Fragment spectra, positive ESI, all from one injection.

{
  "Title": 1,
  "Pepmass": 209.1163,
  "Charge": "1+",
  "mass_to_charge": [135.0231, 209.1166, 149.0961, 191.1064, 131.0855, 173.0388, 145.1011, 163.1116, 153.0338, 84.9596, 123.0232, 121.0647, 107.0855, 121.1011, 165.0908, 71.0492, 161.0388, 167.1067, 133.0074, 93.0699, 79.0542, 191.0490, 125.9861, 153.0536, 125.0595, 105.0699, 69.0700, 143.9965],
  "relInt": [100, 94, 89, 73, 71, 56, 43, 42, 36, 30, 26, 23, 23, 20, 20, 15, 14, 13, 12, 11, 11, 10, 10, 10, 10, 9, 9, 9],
  "ion": ["", "C12H17O3+ (precursor)", "C10H13O+ (C2H4O2 lost)", "C12H15O2+ (H2O lost)", "C10H11+ (C2H6O3 lost)", "", "C11H13+ (CH2O2 + H2O lost)", "C11H15O+ (CH2O2 lost)", "", "", "", "C8H9O+ (C4H8O2 lost)", "C8H11+", "C9H13+ (C3H4O3 lost)", "C10H13O2+ (C2H4O lost)", "C4H7O+", "", "C10H15O2+ (C2H2O lost)", "", "C7H9+", "C6H7+", "", "", "C8H9O3+ (C4H8 lost)", "C7H9O2+ (C5H8O lost)", "C8H9+", "C5H9+", ""]
}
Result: Composition C12H17O3+; not identified further. Elutes at 3.4 min.

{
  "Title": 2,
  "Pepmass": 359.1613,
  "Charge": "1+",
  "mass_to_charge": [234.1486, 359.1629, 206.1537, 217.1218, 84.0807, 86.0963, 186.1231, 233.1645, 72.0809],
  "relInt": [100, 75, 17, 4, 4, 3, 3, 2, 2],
  "ion": ["C14H20NO2+", "C16H27N2O5S+ (precursor)", "C13H20NO+", "C14H17O2+", "", "", "", "", ""]
}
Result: Tentative composition C16H27N2O5S+. Elutes at 3.4 min.

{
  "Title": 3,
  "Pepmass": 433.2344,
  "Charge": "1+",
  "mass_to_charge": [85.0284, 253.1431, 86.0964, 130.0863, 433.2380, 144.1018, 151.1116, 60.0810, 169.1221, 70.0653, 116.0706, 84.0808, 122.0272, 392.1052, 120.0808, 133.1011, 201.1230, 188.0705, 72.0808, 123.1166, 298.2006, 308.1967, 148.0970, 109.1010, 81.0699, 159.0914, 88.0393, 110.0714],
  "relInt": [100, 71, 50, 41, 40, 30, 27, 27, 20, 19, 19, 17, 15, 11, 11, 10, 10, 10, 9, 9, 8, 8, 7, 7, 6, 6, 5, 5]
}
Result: Ranked ion formulas (unconfirmed): C20H37N2O6S+, score 0.50. Under C20H37N2O6S+: assigned ions: 298.2006 C16H28NO4+, 253.1431 C14H21O4+, 201.1230 C9H17N2O3+, 188.0705 C11H10NO2+, 169.1221 C10H17O2+, 159.0914 C10H11N2+, 151.1116 C10H15O+, 148.0970 C6H14NO3+, 144.1018 C7H14NO2+, 133.1011 C10H13+, 130.0863 C6H12NO2+, 123.1166 C9H15+, 122.0272 C3H8NO2S+, 120.0808 C8H10N+, 116.0706 C5H10NO2+, 109.1010 C8H13+, 88.0393 C3H6NO2+, 86.0964 C5H12N+, 85.0284 C4H5O2+, 84.0808 C5H10N+, 81.0699 C6H9+, 72.0808 C4H10N+, 70.0653 C4H8N+, 60.0810 C3H10N+. Elutes at 3.4 min.

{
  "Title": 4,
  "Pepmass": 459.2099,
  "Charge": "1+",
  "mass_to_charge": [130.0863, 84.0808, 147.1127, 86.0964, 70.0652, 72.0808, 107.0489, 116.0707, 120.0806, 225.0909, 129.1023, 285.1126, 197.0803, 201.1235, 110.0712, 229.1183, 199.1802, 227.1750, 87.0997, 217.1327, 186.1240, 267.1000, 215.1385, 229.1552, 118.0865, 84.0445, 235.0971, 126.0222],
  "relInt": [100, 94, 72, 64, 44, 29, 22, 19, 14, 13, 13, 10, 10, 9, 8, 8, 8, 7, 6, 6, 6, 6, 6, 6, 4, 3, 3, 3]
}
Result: Ranked ion formulas (unconfirmed): C24H31N2O7+, score 0.43. Fragments with one fitting formula: 147.1127 C6H15N2O2+, 130.0863 C6H12NO2+, 129.1023 C6H13N2O+, 120.0806 C8H10N+, 116.0707 C5H10NO2+, 110.0712 C5H8N3+, 107.0489 C7H7O+, 86.0964 C5H12N+, 84.0808 C5H10N+, 72.0808 C4H10N+, 70.0652 C4H8N+. Commonly read as 86.0964 (leucine or isoleucine immonium), 84.0808 (lysine or pipecolate immonium), 70.0652 (proline immonium), though other structures fit. Elutes at 3.4 min.

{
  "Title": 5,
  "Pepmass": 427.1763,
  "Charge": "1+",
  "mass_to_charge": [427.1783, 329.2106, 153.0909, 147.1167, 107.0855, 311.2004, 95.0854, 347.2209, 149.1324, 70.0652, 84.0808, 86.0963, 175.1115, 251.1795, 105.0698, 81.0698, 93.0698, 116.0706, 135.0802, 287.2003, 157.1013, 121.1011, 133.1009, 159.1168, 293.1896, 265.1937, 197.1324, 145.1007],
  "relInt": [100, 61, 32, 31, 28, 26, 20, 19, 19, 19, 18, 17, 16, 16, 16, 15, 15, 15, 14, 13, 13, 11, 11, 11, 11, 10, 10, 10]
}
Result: Losses from the precursor: SO3 to 347.2209. Fragments with one fitting formula: 159.1168 C12H15+, 157.1013 C12H13+, 149.1324 C11H17+, 147.1167 C11H15+, 145.1007 C11H13+, 135.0802 C9H11O+, 133.1009 C10H13+, 121.1011 C9H13+, 116.0706 C5H10NO2+, 107.0855 C8H11+, 105.0698 C8H9+, 95.0854 C7H11+, 93.0698 C7H9+, 86.0963 C5H12N+, 84.0808 C5H10N+, 81.0698 C6H9+, 70.0652 C4H8N+. Commonly read as 86.0963 (leucine or isoleucine immonium), 84.0808 (lysine or pipecolate immonium), 70.0652 (proline immonium), though other structures fit. Elutes at 3.4 min.

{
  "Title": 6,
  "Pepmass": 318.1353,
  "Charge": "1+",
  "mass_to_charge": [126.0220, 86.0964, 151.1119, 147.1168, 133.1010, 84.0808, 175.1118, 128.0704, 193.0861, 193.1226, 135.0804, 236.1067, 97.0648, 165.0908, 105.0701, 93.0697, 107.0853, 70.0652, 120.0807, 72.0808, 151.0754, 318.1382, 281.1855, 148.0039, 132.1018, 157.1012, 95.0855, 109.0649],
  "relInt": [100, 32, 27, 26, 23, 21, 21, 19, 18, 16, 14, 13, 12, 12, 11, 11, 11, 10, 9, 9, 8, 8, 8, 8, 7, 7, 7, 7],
  "ion": ["C2H8NO3S+", "C5H12N+", "C10H15O+", "C11H15+", "C10H13+", "C5H10N+", "C12H15O+", "C6H10NO2+", "C11H13O3+", "C12H17O2+", "C9H11O+", "", "C6H9O+", "C10H13O2+", "C8H9+", "C7H9+", "C8H11+", "C4H8N+", "C8H10N+", "C4H10N+", "C9H11O2+", "C14H24NO5S+ (precursor)", "", "", "C6H14NO2+", "C12H13+", "C7H11+", "C7H9O+"]
}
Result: Tentative composition C14H24NO5S+. Elutes at 3.4 min.

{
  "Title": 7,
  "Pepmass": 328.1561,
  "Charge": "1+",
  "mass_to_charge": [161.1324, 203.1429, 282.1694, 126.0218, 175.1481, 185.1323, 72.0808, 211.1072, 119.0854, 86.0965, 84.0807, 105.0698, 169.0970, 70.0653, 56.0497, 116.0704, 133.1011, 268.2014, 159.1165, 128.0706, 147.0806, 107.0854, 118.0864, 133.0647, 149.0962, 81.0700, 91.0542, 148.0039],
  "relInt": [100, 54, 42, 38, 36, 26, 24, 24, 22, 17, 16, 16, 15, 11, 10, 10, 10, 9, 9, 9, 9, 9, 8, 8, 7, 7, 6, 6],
  "ion": ["C12H17+", "C14H19O+", "C15H24NO4+ (CH2S lost)", "C2H8NO3S+", "C13H19+", "C14H17+", "C4H10N+", "", "C9H11+", "C5H12N+", "C5H10N+", "C8H9+", "", "C4H8N+", "C3H6N+", "C5H10NO2+", "C10H13+", "", "C12H15+", "C6H10NO2+", "C10H11O+", "C8H11+", "C5H12NO2+", "C9H9O+", "C10H13O+", "C6H9+", "C7H7+", ""]
}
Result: Tentative composition C16H26NO4S+. Elutes at 3.5 min.

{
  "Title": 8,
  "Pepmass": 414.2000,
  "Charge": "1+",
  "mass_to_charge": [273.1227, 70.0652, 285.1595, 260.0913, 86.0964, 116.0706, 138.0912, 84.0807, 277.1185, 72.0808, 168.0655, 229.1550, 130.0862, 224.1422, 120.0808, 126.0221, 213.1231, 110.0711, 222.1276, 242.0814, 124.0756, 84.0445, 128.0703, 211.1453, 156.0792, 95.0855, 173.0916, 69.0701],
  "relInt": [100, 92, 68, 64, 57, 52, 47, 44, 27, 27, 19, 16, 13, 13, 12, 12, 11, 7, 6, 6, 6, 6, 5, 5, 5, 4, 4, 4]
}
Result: Ranked ion formulas (unconfirmed): C22H28N3O5+, score 0.60. The first would be C22H27N3O5 as [M+H]+. Under C22H28N3O5+: fragments: 285.1595 C17H21N2O2+, 277.1185 C14H17N2O4+, 273.1227 C15H17N2O3+, 260.0913 C14H14NO4+, 242.0814 C14H12NO3+, 229.1550 C11H21N2O3+, 224.1422 C16H18N+, 222.1276 C16H16N+, 213.1231 C10H17N2O3+, 173.0916 C7H13N2O3+, 168.0655 C8H10NO3+, 138.0912 C8H12NO+, 130.0862 C6H12NO2+, 128.0703 C6H10NO2+, 124.0756 C7H10NO+, 120.0808 C8H10N+, 116.0706 C5H10NO2+, 110.0711 C5H8N3+, 95.0855 C7H11+, 86.0964 C5H12N+, 84.0807 C5H10N+, 84.0445 C4H6NO+, 72.0808 C4H10N+, 70.0652 C4H8N+. Losses from the precursor: C5H7NO3 to 285.1595. Elutes at 3.5 min.

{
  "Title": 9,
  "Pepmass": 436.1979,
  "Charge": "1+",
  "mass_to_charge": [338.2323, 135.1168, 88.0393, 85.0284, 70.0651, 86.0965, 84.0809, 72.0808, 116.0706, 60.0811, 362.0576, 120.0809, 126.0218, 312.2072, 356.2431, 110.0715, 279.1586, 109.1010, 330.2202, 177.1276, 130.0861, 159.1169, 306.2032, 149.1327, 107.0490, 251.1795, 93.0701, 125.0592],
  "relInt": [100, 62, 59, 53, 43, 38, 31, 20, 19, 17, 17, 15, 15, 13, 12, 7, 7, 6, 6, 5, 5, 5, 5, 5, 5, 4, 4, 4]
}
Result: Ranked ion formulas (unconfirmed): C19H34NO8S+, score 0.46. Losses from the precursor: SO3 to 356.2431. Fragments with one fitting formula: 159.1169 C12H15+, 135.1168 C10H15+, 130.0861 C6H12NO2+, 120.0809 C8H10N+, 116.0706 C5H10NO2+, 109.1010 C8H13+, 88.0393 C3H6NO2+, 86.0965 C5H12N+, 85.0284 C4H5O2+, 84.0809 C5H10N+, 72.0808 C4H10N+, 70.0651 C4H8N+, 60.0811 C3H10N+. Commonly read as 120.0809 (phenylalanine immonium), 86.0965 (leucine or isoleucine immonium), 85.0284 (the acylcarnitine marker), though other structures fit. Elutes at 3.5 min.

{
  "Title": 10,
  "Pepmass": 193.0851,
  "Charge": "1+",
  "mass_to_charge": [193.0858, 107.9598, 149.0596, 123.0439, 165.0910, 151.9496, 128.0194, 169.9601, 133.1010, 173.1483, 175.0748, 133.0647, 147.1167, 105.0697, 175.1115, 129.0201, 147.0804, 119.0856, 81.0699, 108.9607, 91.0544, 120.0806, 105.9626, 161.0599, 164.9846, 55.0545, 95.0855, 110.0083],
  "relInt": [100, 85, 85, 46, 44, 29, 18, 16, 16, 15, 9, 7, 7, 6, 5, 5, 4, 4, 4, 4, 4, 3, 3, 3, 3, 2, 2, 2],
  "ion": ["C11H13O3+ (precursor)", "", "C9H9O2+ (C2H4O lost)", "C7H7O2+ (C4H6O lost)", "C10H13O2+ (CO lost)", "", "", "", "", "", "C11H11O2+ (H2O lost)", "C9H9O+ (C2H4O2 lost)", "", "C8H9+ (C3H4O3 lost)", "", "", "C10H11O+ (CH2O2 lost)", "C9H11+ (C2H2O3 lost)", "C6H9+", "", "C7H7+", "", "", "", "", "", "", ""]
}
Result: Composition C11H13O3+; not identified further. Another ion of the same compound would help confirm this. Elutes at 3.5 min.

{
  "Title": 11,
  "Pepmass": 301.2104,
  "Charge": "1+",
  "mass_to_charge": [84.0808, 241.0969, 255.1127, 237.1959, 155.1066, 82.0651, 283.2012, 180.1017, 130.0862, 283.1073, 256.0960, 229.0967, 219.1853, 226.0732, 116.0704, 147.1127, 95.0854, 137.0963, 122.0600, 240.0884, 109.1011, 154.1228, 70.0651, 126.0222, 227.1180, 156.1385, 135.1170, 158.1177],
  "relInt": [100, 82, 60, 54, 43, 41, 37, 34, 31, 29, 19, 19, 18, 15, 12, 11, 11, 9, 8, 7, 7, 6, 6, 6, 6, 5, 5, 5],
  "ion": ["C5H10N+", "", "", "C14H25N2O+ (CH2O2 + H2O lost)", "C9H15O2+", "C5H8N+", "C15H27N2O3+ (H2O lost)", "", "C6H12NO2+", "", "", "", "C14H23N2+ (CH6O4 lost)", "", "C5H10NO2+", "C6H15N2O2+", "C7H11+", "C9H13O+", "C7H8NO+", "", "C8H13+", "C9H16NO+", "C4H8N+", "", "", "C9H18NO+", "C10H15+", "C8H16NO2+"]
}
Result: Likely formula C15H28N2O4 ([M+H]+, ion C15H29N2O4+). Likely class: Carboxylic acids and derivatives. Elutes at 3.6 min.

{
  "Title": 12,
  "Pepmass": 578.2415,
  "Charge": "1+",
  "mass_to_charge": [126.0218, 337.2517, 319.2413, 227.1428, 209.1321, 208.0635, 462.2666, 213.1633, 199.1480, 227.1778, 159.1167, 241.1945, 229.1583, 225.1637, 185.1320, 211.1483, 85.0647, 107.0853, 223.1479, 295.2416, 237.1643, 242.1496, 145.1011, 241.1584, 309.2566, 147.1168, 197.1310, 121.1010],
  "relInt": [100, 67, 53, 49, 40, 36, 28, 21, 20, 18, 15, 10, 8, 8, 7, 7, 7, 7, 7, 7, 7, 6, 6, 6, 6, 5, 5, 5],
  "ion": ["C2H8NO3S+", "C24H33O+", "C24H31+", "C16H19O+", "C16H17+", "C7H14NO4S+", "", "C16H21+", "C15H19+", "", "C12H15+", "C18H25+", "C16H21O+", "C17H21+", "C14H17+", "C16H19+", "C5H9O+", "C8H11+", "C17H19+", "C22H31+", "C18H21+", "", "C11H13+", "C17H21O+", "C23H33+", "C11H15+", "", "C9H13+"]
}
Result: Tentatively 3-Sulfocholyltaurine, CC(CCC(=O)NCCS(=O)(=O)O)C1CCC2C3C(O)CC4CC(OS(=O)(=O)O)CCC4(C)C3CC(O)C12C or a related isomer (C26H45NO10S2, [M+H-H2O]+). Likely class: Steroids and steroid derivatives. Elutes at 3.7 min.
Possible structures (probability): 3-Sulfocholyltaurine, CC(CCC(=O)NCCS(=O)(=O)O)C1CCC2C3C(O)CC4CC(OS(=O)(=O)O)CCC4(C)C3CC(O)C12C as [M+H-H2O]+: 20%; CC(CCC(=O)NCCS(=O)(=O)O)C1CCC2C3C(OS(=O)(=O)O)CC4CC(O)CCC4(C)C3CC(O)C12C as [M+H-H2O]+: 7%; CC(CCC(=O)NCCS(=O)(=O)O)C1CCC2C3C(O)C=C4CC(OS(=O)(=O)O)CCC4(C)C3CCC12C as [M+H]+: 6%; something else: 67%

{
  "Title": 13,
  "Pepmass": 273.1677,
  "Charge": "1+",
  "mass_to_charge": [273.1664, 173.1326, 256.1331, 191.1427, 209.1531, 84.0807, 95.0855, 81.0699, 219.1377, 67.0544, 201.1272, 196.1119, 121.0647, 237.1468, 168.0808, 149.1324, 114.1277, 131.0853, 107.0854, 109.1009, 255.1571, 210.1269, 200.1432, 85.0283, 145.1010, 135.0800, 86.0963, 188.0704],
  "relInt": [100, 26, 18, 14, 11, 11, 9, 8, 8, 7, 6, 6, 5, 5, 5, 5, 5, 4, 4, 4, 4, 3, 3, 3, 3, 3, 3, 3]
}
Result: Losses from the precursor: H2O to 255.1571, 2 H2O to 237.1468, 3 H2O to 219.1377, CH2O2 + H2O to 209.1531. Fragments with one fitting formula: 173.1326 C13H17+, 149.1324 C11H17+, 145.1010 C11H13+, 131.0853 C10H11+, 114.1277 C7H16N+, 109.1009 C8H13+, 107.0854 C8H11+, 95.0855 C7H11+, 86.0963 C5H12N+, 85.0283 C4H5O2+, 84.0807 C5H10N+, 81.0699 C6H9+, 67.0544 C5H7+. Commonly read as 84.0807 (lysine or pipecolate immonium), though other structures fit. Elutes at 3.7 min.

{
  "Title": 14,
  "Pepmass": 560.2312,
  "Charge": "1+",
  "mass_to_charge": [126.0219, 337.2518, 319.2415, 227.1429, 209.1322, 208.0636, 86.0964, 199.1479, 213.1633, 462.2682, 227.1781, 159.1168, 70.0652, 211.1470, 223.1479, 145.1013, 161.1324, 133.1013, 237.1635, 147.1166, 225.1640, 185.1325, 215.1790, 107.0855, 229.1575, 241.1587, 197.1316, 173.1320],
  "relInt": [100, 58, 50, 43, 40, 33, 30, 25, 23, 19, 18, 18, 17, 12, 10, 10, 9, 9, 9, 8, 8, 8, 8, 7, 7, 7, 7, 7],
  "ion": ["C2H8NO3S+", "C24H33O+", "C24H31+", "C16H19O+", "C16H17+", "C7H14NO4S+", "C5H12N+", "C15H19+", "C16H21+", "C26H40NO4S+ (H2O4S lost)", "", "C12H15+", "C4H8N+", "C16H19+", "C17H19+", "C11H13+", "C12H17+", "C10H13+", "C18H21+", "C11H15+", "C17H21+", "C14H17+", "C16H23+", "C8H11+", "C16H21O+", "C17H21O+", "C15H17+", "C13H17+"]
}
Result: Tentative composition C26H42NO8S2+. Elutes at 3.7 min.

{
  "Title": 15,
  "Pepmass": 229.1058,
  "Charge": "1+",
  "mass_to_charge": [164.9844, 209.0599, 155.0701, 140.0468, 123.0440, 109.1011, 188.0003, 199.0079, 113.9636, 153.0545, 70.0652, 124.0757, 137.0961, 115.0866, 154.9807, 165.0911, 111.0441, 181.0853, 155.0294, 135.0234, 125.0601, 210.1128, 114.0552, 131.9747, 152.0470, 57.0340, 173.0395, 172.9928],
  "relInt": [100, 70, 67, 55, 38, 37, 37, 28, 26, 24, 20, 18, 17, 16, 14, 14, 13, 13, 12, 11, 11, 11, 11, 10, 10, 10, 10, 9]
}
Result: Losses from the precursor: CH2O2 + H2O to 165.0911. Fragments with one fitting formula: 155.0701 C8H11O3+, 153.0545 C8H9O3+, 137.0961 C9H13O+, 125.0601 C7H9O2+, 124.0757 C7H10NO+, 123.0440 C7H7O2+, 111.0441 C6H7O2+, 109.1011 C8H13+, 70.0652 C4H8N+, 57.0340 C3H5O+. Commonly read as 70.0652 (proline immonium), though other structures fit. Elutes at 3.7 min.

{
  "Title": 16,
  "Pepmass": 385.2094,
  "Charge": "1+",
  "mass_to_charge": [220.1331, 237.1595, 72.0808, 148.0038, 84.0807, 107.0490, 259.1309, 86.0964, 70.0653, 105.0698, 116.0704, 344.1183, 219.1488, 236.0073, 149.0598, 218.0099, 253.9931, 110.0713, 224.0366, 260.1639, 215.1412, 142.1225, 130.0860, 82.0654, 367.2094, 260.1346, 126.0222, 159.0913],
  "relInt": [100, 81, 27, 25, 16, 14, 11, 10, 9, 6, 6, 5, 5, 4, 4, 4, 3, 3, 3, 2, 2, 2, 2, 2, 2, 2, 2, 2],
  "ion": ["C13H18NO2+", "C13H21N2O2+", "C4H10N+", "", "C5H10N+", "C7H7O+", "", "C5H12N+", "C4H8N+", "C8H9+", "C5H10NO2+", "", "C13H19N2O+", "", "C9H9O2+", "", "", "", "", "", "", "", "", "", "", "", "", ""]
}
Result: Tentative composition C22H29N2O4+. Elutes at 3.8 min.

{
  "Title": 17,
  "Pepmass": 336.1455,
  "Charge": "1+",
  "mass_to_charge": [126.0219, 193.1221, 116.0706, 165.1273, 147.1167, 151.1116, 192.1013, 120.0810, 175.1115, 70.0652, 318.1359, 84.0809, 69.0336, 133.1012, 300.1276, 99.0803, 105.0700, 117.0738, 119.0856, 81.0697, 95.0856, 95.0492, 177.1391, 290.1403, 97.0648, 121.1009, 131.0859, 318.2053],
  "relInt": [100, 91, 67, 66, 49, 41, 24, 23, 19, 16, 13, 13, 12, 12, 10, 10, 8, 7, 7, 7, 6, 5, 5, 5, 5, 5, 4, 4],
  "ion": ["C2H8NO3S+", "C12H17O2+", "C5H10NO2+", "C11H17O+", "C11H15+", "C10H15O+", "C11H14NO2+", "C8H10N+", "C12H15O+", "C4H8N+", "C14H24NO5S+ (H2O lost)", "C5H10N+", "C4H5O+", "C10H13+", "C14H22NO4S+ (2 H2O lost)", "C6H11O+", "C8H9+", "", "C9H11+", "C6H9+", "C7H11+", "C6H7O+", "", "", "C6H9O+", "C9H13+", "C10H11+", ""]
}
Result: Tentative composition C14H26NO6S+. Elutes at 3.8 min.

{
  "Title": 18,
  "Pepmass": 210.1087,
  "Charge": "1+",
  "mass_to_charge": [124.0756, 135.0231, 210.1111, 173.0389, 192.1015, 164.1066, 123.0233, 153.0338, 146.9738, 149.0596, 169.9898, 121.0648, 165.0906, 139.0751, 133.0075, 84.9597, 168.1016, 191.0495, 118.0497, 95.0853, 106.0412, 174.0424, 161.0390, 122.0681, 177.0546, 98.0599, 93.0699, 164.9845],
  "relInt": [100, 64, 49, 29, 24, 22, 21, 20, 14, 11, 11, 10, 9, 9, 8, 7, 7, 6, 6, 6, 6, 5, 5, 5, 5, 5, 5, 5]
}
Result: Tentative composition C9H17NNaO3+. Another ion of the same compound would help confirm this. Elutes at 3.8 min.

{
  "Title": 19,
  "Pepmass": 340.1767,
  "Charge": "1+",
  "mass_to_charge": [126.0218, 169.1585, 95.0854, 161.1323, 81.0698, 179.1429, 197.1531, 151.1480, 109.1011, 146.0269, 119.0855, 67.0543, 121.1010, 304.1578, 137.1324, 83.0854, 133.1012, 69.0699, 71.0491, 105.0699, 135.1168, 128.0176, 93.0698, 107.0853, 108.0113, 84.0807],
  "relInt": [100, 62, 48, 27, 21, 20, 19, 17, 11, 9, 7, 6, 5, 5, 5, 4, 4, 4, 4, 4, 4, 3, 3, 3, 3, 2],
  "ion": ["C2H8NO3S+", "C11H21O+", "C7H11+", "C12H17+", "C6H9+", "C12H19O+", "C12H21O2+", "C11H19+", "C8H13+", "C5H8NO2S+", "C9H11+", "C5H7+", "C9H13+", "C14H26NO4S+ (2 H2O lost)", "C10H17+", "C6H11+", "C10H13+", "C5H9+", "", "", "", "", "", "", "", ""]
}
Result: Likely formula C14H29NO6S ([M+H]+, ion C14H30NO6S+). Likely class: Fatty Acyls. Elutes at 3.8 min.

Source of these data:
Source: Nasua nasua
Acquired on: Q Exactive
Preparation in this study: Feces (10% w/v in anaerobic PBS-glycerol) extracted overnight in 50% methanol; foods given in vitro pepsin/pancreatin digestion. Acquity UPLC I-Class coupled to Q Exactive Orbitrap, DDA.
Material: feces
Extract: 50% methanol
Method: LC-MS/MS, Q Exactive, DDA
Study: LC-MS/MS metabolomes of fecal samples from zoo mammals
